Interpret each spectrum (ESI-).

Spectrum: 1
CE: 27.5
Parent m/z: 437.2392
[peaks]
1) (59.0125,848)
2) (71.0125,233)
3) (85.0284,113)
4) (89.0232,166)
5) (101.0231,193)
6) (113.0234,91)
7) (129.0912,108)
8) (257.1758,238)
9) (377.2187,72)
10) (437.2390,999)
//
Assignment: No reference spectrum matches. Candidate ion formulas, none certain: C21H33N4O6- (score 0.22, explains 88%). Precursor loses C6H12O6 to 257.1758.

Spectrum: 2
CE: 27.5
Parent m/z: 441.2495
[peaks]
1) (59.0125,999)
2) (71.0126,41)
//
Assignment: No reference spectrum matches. Candidate ion formulas, none certain: C24H33N4O4- (score 0.09, explains 95%).

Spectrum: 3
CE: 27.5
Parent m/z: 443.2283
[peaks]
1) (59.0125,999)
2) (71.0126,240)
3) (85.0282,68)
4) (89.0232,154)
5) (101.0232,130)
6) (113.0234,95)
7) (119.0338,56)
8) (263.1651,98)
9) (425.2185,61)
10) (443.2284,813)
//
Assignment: Best ion formula, uncertain: C22H35O9-.

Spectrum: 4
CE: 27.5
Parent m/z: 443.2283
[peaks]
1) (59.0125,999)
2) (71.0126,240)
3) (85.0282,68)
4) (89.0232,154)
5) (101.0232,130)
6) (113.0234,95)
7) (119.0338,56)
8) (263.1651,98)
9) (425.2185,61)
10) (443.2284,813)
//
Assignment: Best ion formula, uncertain: C22H35O9-.

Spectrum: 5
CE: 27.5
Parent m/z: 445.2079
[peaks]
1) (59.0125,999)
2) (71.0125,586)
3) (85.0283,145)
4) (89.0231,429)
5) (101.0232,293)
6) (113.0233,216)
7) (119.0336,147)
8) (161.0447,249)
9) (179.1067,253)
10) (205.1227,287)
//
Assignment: Best ion formula, uncertain: C21H33O10-. This spectrum alone may not be enough to confirm it.

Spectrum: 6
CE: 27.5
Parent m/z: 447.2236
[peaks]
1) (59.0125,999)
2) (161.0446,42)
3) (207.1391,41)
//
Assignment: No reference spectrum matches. Candidate ion formulas, none certain: C22H31N4O6- (score 0.10, explains 96%).

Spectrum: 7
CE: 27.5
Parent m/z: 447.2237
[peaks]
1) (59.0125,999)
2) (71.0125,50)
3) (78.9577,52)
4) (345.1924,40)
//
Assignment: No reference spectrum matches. Candidate ion formulas, none certain: C22H31N4O6- (score 0.09, explains 82%).

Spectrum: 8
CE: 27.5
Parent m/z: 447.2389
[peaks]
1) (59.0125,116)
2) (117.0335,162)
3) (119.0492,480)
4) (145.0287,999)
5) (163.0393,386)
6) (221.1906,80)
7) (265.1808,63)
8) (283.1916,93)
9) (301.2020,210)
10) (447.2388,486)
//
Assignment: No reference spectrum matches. No confident formula.

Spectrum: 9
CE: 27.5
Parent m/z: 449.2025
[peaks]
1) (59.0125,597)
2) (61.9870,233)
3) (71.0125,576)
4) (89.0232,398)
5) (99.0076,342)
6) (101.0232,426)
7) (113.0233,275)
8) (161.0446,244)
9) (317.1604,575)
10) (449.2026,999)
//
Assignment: Best ion formula, uncertain: C20H33O11-.

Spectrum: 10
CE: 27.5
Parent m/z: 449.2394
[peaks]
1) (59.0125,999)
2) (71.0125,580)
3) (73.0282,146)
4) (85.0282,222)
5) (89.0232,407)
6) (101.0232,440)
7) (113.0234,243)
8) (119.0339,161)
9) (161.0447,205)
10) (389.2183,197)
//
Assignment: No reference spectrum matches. Candidate ion formulas, none certain: C22H33N4O6- (score 0.09, explains 95%). Precursor loses C2H4O2 to 389.2183.

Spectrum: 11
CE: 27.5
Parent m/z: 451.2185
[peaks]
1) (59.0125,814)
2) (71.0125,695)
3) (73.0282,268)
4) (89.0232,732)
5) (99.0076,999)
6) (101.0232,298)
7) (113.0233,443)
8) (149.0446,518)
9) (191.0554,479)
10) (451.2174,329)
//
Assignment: Likely formula C20H36O11 ([M-H]-, ion C20H35O11-).

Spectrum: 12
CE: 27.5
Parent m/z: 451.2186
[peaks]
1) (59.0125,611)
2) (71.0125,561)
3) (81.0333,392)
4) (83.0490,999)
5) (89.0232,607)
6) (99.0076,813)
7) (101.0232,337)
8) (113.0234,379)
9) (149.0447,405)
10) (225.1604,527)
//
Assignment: Likely formula C20H36O11 ([M-H]-, ion C20H35O11-).

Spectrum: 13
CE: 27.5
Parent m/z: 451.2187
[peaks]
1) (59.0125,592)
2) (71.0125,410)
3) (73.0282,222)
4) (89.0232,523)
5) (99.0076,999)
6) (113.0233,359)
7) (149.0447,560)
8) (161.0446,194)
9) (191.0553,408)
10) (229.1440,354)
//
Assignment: Likely formula C20H36O11 ([M-H]-, ion C20H35O11-).

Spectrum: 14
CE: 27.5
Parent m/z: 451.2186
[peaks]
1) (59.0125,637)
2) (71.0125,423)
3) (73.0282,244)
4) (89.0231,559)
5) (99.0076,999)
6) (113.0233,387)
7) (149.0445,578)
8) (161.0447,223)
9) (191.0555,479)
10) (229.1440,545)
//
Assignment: Likely formula C20H36O11 ([M-H]-, ion C20H35O11-).

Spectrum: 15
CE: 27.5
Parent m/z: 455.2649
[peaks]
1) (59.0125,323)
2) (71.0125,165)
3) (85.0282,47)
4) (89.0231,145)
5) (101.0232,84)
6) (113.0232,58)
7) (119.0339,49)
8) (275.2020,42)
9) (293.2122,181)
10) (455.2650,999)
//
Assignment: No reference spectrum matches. No confident formula. Precursor loses C6H10O5 to 293.2122, C6H12O6 to 275.2020.

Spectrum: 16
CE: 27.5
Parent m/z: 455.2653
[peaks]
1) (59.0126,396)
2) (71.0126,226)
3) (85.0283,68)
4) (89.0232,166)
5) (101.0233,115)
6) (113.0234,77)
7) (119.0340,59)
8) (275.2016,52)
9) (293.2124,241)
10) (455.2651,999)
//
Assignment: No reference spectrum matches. Candidate ion formulas, none certain: C25H35N4O4- (score 0.25, explains 93%). Precursor loses C6H10O5 to 293.2124, C6H12O6 to 275.2016.

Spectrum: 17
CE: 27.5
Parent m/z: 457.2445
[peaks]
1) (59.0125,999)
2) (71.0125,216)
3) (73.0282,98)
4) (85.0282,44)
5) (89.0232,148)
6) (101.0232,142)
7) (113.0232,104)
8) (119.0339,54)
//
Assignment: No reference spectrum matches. Candidate ion formulas, none certain: C24H33N4O5- (score 0.14, explains 88%).

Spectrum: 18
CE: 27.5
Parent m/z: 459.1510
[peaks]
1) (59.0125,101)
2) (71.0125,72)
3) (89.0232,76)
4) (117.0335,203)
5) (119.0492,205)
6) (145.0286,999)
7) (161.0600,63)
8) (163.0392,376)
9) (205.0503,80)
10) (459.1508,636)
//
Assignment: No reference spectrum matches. Candidate ion formulas, none certain: C21H23N4O8- (score 0.17, explains 91%).

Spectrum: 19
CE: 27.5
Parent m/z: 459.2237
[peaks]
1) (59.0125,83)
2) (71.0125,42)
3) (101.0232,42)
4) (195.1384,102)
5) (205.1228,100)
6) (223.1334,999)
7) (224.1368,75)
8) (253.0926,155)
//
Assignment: Likely formula C22H36O10 ([M-H]-, ion C22H35O10-).
Fragment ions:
  253.0926 C9H17O8-
  223.1334 C13H19O3-
  205.1228 C13H17O2-
  195.1384 C12H19O2-

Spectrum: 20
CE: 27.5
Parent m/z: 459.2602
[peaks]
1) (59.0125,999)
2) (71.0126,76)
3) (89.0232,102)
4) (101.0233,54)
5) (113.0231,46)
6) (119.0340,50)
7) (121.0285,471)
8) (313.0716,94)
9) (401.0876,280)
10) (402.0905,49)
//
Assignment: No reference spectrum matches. Candidate ion formulas, none certain: C24H35N4O5- (score 0.09, explains 68%).

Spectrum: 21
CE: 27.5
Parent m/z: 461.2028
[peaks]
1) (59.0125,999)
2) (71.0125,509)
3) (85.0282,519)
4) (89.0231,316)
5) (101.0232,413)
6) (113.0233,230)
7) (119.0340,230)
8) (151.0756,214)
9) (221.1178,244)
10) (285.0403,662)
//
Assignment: Composition C21H33O11-; not identified further.

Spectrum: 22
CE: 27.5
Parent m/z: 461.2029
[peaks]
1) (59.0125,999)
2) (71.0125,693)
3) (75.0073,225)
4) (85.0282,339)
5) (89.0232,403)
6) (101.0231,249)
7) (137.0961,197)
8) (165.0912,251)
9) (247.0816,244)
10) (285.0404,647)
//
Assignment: Composition C21H33O11-; not identified further.

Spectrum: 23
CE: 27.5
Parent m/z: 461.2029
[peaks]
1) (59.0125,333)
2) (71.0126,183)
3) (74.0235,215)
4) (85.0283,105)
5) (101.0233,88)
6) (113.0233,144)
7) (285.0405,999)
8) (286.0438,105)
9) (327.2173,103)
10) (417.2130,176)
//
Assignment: Best ion formula, uncertain: C21H33O11-. This spectrum alone may not be enough to confirm it. Some main peaks are unassigned, so the spectrum may be mixed.

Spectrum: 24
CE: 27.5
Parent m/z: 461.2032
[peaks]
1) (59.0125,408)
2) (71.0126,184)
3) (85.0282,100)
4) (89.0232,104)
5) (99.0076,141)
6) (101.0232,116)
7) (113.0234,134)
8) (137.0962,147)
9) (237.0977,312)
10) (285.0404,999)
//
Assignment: Likely formula C21H34O11 ([M-H]-, ion C21H33O11-).

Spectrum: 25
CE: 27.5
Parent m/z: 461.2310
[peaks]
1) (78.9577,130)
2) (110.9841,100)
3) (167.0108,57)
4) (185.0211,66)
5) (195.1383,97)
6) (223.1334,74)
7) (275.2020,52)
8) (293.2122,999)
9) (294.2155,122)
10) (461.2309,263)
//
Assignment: Likely formula C22H39O8P ([M-H]-, ion C22H38O8P-). Class: Glycerophospholipids.
Ranked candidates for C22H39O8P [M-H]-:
  CCC=CCC1OC1CC=CCCCCCCCC(=O)OCC(O)COP(=O)(O)OC (in silico): 15%
  CCCCCC(=O)C=CC=CCCCCCCCC(=O)OCC(O)COP(=O)(O)OC (in silico): 7%
  none of these: 78%
Fragment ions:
  461.2309 precursor
  293.2122 C18H29O3- (C4H9O5P lost)
  275.2020 C18H27O2- (C4H11O6P lost)
  223.1334 C13H19O3-
  195.1383 C12H19O2-
  167.0108 C4H8O5P-

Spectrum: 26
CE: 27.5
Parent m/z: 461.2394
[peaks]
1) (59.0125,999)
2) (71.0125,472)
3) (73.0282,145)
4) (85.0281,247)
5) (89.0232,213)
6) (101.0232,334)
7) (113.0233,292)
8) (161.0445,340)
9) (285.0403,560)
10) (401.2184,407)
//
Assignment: Best ion formula, uncertain: C22H37O10-.

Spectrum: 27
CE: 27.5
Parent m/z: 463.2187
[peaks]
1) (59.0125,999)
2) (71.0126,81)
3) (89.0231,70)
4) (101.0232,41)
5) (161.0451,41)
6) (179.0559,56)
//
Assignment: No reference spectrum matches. Candidate ion formulas, none certain: C22H31N4O7- (score 0.19, explains 89%).

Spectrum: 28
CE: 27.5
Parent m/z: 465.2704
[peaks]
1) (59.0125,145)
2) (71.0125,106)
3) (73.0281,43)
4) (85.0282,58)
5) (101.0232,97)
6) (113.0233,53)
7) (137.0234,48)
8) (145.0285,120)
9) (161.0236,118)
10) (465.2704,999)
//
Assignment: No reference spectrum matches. Candidate ion formulas, none certain: C23H37N4O6- (score 0.16, explains 100%).

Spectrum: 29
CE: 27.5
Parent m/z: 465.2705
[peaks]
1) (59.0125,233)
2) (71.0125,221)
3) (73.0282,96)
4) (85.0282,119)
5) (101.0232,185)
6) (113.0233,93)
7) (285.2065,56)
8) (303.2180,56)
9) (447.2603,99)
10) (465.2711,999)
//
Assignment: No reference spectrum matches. Candidate ion formulas, none certain: C23H37N4O6- (score 0.25, explains 93%). Precursor loses H2O to 447.2603, C6H10O5 to 303.2180.

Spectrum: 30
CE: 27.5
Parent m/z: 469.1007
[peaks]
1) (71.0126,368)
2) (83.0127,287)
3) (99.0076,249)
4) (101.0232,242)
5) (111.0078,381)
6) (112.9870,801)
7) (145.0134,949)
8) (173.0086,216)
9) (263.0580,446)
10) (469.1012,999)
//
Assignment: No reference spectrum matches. No confident formula.

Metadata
Species named by the depositors: Catalpa ovata
Acquired on: Q Exactive
Study: Reference metabolome of Catalpa ovata, several tissues, redundant spectra removed
